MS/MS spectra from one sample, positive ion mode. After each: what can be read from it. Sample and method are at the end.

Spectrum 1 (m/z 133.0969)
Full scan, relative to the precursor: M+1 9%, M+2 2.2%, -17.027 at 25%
MZ = 70.0657 | int = 100 | annotation = C4H8N+ loss of CH5NO2
MZ = 116.0706 | int = 78 | annotation = C5H10NO2+ loss of NH3
MZ = 115.0866 | int = 12 | annotation = C5H11N2O+ loss of H2O
MZ = 133.0971 | int = 5 | annotation = C5H13N2O2+ (precursor)
MZ = 88.0219 | int = 2
MZ = 116.1030 | int = 1
Likely Ornithine, NCCCC(N)C(=O)O (C5H12N2O2, [M+H]+). Class: Carboxylic acids and derivatives. (p = 0.83). Eluted at 660 s. Collision energy 35.
Ranked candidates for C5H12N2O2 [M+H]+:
Ornithine, NCCCC(N)C(=O)O (0.83)
other (0.17)

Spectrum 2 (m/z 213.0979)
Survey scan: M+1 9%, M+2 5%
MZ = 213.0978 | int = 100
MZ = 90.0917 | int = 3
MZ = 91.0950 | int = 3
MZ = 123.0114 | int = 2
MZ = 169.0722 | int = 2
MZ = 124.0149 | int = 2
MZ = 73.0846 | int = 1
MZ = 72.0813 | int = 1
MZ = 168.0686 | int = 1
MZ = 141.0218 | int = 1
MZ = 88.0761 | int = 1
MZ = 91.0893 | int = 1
Ion formula C7H18NO4S+; adduct and structure open. Class: Organic sulfonic acids and derivatives. The selected precursor is its M+1 isotope peak. (p = 0.98). Eluted at 660 s. Collision energy 35.

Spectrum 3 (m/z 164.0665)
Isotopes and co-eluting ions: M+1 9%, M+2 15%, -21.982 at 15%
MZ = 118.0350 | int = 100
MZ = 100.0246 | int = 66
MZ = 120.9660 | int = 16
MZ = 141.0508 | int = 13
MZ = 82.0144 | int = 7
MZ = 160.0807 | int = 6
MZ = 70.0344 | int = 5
Probably not a sample metabolite as such: magnesium adduct ion, MgC6H10N3O+. (p = 0.65). Eluted at 664 s. Collision energy 35.

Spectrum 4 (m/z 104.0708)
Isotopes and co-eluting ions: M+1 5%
MZ = 86.0604 | int = 100 | annotation = C4H8NO+ loss of H2O
MZ = 104.0709 | int = 85 | annotation = C4H10NO2+ (precursor)
MZ = 60.0815 | int = 79 | annotation = C3H10N+ loss of CO2
MZ = 87.0444 | int = 20 | annotation = C4H7O2+ loss of NH3
MZ = 58.0657 | int = 14 | annotation = C3H8N+ loss of CH2O2
MZ = 57.0341 | int = 14 | annotation = C3H5O+ loss of CH5NO
Likely 3-aminoisobutanoic acid, CC(CN)C(=O)O (C4H9NO2, [M+H]+). Class: Carboxylic acids and derivatives. (p = 0.72). Eluted at 667 s. Collision energy 35.
Ranked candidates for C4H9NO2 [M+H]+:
3-aminoisobutanoic acid, CC(CN)C(=O)O (0.72)
other (0.28)

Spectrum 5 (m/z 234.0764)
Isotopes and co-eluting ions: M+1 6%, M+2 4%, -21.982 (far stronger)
MZ = 144.9928 | int = 100 | annotation = C3H6NaO3S+ loss of C4H11NO
MZ = 234.0759 | int = 30 | annotation = C7H17NNaO4S+ (precursor)
MZ = 112.0735 | int = 16 | annotation = C4H11NNaO+ loss of C3H6O3S
MZ = 173.0814 | int = 9
MZ = 217.1073 | int = 8
MZ = 163.0043 | int = 7 | annotation = C3H8NaO4S+ loss of C4H9N
MZ = 155.0707 | int = 4
MZ = 179.0810 | int = 3
MZ = 161.8329 | int = 3
MZ = 82.0535 | int = 3
Tentatively C[N+](C)(CCO)CCCS(=O)(=O)[O-] (C7H17NO4S, [M+Na]+). Class: Organic sulfonic acids and derivatives. (p = 0.59). Eluted at 667 s. Collision energy 35.
Ranked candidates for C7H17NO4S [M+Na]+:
C[N+](C)(CCO)CCCS(=O)(=O)[O-] (0.59)
other (0.41)

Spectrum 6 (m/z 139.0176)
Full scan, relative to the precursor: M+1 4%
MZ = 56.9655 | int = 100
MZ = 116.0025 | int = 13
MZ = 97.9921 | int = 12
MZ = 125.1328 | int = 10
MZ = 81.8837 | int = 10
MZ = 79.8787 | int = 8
Probably not a sample metabolite as such: calcium adduct ion, CaC4H7N2O+. A better scan would help confirm this. (p = 0.90). Eluted at 667 s. Collision energy 35.

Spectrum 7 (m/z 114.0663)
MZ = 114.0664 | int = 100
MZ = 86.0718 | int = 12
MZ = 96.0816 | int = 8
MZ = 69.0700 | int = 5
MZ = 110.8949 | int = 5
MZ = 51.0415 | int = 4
Ion formula C4H8N3O+; adduct and structure open. A better scan would help confirm this. Eluted at 671 s. Collision energy 35.

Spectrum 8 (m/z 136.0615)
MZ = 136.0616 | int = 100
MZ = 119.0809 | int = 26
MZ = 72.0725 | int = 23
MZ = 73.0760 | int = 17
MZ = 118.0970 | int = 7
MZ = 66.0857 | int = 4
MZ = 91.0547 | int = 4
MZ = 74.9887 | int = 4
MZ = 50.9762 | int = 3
Ion formula probably C5H6N5+. The spectrum may be mixed. Eluted at 674 s. Collision energy 35.

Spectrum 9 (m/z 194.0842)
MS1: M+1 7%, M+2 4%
MZ = 194.0843 | int = 100 | annotation = C7H16NO3S+ (precursor)
MZ = 72.0814 | int = 50 | annotation = C4H10N+ loss of C3H6O3S
MZ = 123.0110 | int = 25 | annotation = C3H7O3S+ loss of C4H9N
MZ = 147.0802 | int = 23
MZ = 135.0441 | int = 8
MZ = 176.9611 | int = 7
MZ = 141.0214 | int = 6
MZ = 71.0736 | int = 5
MZ = 87.0444 | int = 5 | annotation = C4H7O2+ loss of C3H9NOS
MZ = 59.0497 | int = 2
MZ = 175.0479 | int = 2
MZ = 189.2183 | int = 2
MZ = 120.0669 | int = 1
Ion formula probably C7H16NO3S+. (p = 0.77). Eluted at 678 s. Collision energy 35.

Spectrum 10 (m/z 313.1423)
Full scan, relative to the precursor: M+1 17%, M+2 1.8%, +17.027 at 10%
MZ = 91.0546 | int = 100 | annotation = C7H7+
MZ = 149.0231 | int = 45 | annotation = C8H5O3+ loss of C11H16O
MZ = 193.1340 | int = 5
MZ = 295.1677 | int = 2
MZ = 167.0336 | int = 2
MZ = 239.1410 | int = 2
MZ = 91.0323 | int = 2
MZ = 259.9395 | int = 2
MZ = 221.1305 | int = 2
MZ = 164.1078 | int = 2
MZ = 228.8709 | int = 2
MZ = 146.8292 | int = 2
MZ = 66.0188 | int = 1
Likely Benzyl butyl phthalate, CCCCOC(=O)c1ccccc1C(=O)OCc1ccccc1 or a close isomer (C19H20O4, [M+H]+). Class: Benzene and substituted derivatives. (p = 0.86). Eluted at 681 s. Collision energy 35.
Ranked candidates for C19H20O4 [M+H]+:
Benzyl butyl phthalate, CCCCOC(=O)c1ccccc1C(=O)OCc1ccccc1 (0.86)
other (0.14)

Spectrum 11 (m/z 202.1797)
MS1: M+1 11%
MZ = 202.1797 | int = 100 | annotation = C11H24NO2+ (precursor)
MZ = 102.0915 | int = 42 | annotation = C5H12NO+ loss of C6H12O
MZ = 62.0606 | int = 8 | annotation = C2H8NO+ loss of C9H16O
MZ = 178.9565 | int = 4
MZ = 123.1167 | int = 3 | annotation = C9H15+ loss of C2H9NO2
MZ = 145.8105 | int = 2
MZ = 57.0087 | int = 2
Likely 4-Hydroxy-1-(2-hydroxyethyl)-2,2,6,6-tetramethylpiperidine, CC1(C)CC(O)CC(C)(C)N1CCO (C11H23NO2, [M+H]+). Class: Piperidines. (p = 0.77). Eluted at 681 s. Collision energy 35.
Ranked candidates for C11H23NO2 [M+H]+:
4-Hydroxy-1-(2-hydroxyethyl)-2,2,6,6-tetramethylpiperidine, CC1(C)CC(O)CC(C)(C)N1CCO (0.77)
1-(2-hydroxyethyl)-2,2,5,6-tetramethylpiperidin-4-ol, CC1C(O)CC(C)(C)N(CCO)C1C (0.04)
1-(2-hydroxyethyl)-2,2,5,5-tetramethylpiperidin-4-ol, CC1(C)CN(CCO)C(C)(C)CC1O (0.04)
other (0.15)

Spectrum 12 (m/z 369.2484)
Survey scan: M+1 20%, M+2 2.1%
MZ = 369.2490 | int = 100 | annotation = C18H33N4O4+ (precursor)
MZ = 241.1546 | int = 29 | annotation = C12H21N2O3+ loss of C6H12N2O
MZ = 84.0813 | int = 25 | annotation = C5H10N+
MZ = 324.1910 | int = 5 | annotation = C16H26N3O4+ loss of C2H7N
MZ = 116.1072 | int = 5 | annotation = C6H14NO+
MZ = 128.1070 | int = 4 | annotation = C7H14NO+
MZ = 258.1809 | int = 3 | annotation = C12H24N3O3+ loss of C6H9NO
MZ = 144.1018 | int = 3 | annotation = C7H14NO2+
MZ = 58.0659 | int = 2 | annotation = C3H8N+
MZ = 289.1964 | int = 2
MZ = 273.1801 | int = 2 | annotation = C13H25N2O4+ loss of C5H8N2
MZ = 126.0913 | int = 2 | annotation = C7H12NO+
MZ = 102.0489 | int = 2
Ion formula probably C18H33N4O4+. (p = 0.81). Eluted at 681 s. Collision energy 35.

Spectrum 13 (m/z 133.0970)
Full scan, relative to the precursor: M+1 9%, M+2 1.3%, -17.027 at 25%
MZ = 70.0657 | int = 100 | annotation = C4H8N+ loss of CH5NO2
MZ = 116.0707 | int = 87 | annotation = C5H10NO2+ loss of NH3
MZ = 115.0867 | int = 13 | annotation = C5H11N2O+ loss of H2O
MZ = 133.0968 | int = 6 | annotation = C5H13N2O2+ (precursor)
MZ = 116.0377 | int = 2
MZ = 88.0220 | int = 1
MZ = 116.1077 | int = 1
MZ = 116.0999 | int = 1
Likely Ornithine, NCCCC(N)C(=O)O (C5H12N2O2, [M+H]+). Class: Carboxylic acids and derivatives. (p = 0.83). Eluted at 684 s. Collision energy 35.
Ranked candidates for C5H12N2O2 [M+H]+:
Ornithine, NCCCC(N)C(=O)O (0.83)
other (0.17)

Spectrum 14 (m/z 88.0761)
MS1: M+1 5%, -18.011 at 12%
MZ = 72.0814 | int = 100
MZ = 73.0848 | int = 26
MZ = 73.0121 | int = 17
Ion formula probably C4H10NO+. Eluted at 688 s. Collision energy 35.

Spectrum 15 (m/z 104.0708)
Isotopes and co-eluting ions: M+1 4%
MZ = 86.0604 | int = 100 | annotation = C4H8NO+ loss of H2O
MZ = 104.0709 | int = 90 | annotation = C4H10NO2+ (precursor)
MZ = 87.0446 | int = 22 | annotation = C4H7O2+ loss of NH3
MZ = 57.0342 | int = 22 | annotation = C3H5O+ loss of CH5NO
MZ = 60.0814 | int = 16 | annotation = C3H10N+ loss of CO2
MZ = 58.0657 | int = 7 | annotation = C3H8N+ loss of CH2O2
MZ = 71.0969 | int = 2
Tentatively 3-aminoisobutanoic acid, CC(CN)C(=O)O (C4H9NO2, [M+H]+). (p = 0.61). Eluted at 691 s. Collision energy 35.
Ranked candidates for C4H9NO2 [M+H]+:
3-aminoisobutanoic acid, CC(CN)C(=O)O (0.61)
other (0.39)

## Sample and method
Organism or sample type: Mus musculus
Acquired on: Thermo Q Exactive Orbitrap
Preparation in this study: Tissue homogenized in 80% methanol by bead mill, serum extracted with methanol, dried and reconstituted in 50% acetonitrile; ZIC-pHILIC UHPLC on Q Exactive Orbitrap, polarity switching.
Health: normal pregnancy (euglycemic)
Treatment: 13C-glucose infusion of dam for 3 hours
Material: fetal brain
Time: embryonic day 15
Genotype: wild type dam
Title: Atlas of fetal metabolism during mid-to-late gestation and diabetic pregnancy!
